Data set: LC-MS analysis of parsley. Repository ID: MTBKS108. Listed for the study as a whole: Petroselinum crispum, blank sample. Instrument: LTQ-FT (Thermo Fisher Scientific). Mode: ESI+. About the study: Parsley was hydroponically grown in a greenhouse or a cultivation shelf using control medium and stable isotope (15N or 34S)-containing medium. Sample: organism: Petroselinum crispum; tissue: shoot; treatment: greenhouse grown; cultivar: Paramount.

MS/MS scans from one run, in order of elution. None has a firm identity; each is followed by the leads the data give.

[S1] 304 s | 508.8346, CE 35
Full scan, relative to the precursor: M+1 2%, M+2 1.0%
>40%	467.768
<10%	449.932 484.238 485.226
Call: Likely inorganic or metal-containing ion.

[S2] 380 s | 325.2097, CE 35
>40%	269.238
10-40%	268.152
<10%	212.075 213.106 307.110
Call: Ion formula probably C20H26N3O+. The selected precursor is its M+1 isotope peak.

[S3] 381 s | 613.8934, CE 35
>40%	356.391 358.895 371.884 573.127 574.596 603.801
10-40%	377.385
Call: Likely inorganic or metal-containing ion. The spectrum may be mixed.

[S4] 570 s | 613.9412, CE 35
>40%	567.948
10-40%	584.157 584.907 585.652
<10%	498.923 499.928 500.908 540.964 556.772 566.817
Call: Likely inorganic or metal-containing ion. The spectrum may be mixed.

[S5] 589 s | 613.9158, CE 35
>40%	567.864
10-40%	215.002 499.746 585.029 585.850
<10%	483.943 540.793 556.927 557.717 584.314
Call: Likely inorganic or metal-containing ion.

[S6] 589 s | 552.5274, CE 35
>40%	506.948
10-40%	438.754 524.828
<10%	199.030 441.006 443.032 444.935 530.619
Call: Likely inorganic or metal-containing ion. The spectrum may be mixed.

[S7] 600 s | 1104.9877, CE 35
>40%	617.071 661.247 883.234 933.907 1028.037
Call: Ion formula probably C72H130NO6+. Some main peaks are unassigned, so the spectrum may be mixed.

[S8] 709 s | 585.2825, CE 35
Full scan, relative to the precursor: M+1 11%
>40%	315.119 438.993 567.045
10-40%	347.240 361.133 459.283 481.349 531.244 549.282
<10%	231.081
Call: Likely multiply charged ion. This ion alone may not settle the call.

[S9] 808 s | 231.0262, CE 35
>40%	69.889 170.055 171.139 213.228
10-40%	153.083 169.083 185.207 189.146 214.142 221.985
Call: Ion formula probably C7H12KO6+. This ion alone may not settle the call. Some main peaks are unassigned, so the spectrum may be mixed.

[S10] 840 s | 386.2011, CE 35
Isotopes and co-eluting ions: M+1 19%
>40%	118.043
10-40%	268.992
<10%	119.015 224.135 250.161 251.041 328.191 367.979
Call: No confident match or formula.

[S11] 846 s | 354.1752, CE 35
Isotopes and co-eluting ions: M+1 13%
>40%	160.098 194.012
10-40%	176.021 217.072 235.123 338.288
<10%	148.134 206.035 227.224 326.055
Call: No confident match or formula.

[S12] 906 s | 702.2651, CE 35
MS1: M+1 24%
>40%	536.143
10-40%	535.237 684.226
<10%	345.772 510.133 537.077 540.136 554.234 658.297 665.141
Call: Not annotated.

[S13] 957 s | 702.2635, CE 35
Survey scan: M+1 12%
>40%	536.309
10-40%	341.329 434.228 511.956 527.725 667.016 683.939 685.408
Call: Tentative formulas, best first: C37H43ClF2NO8+ (50% of fragment height). The first would be C37H42ClF2NO8 as [M+H]+.

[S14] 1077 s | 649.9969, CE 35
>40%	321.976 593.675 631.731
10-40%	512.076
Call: Likely inorganic or metal-containing ion. The spectrum may be mixed.

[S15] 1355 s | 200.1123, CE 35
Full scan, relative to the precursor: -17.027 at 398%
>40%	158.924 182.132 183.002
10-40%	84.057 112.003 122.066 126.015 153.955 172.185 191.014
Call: Precursor loses C6H6 to 122.066.
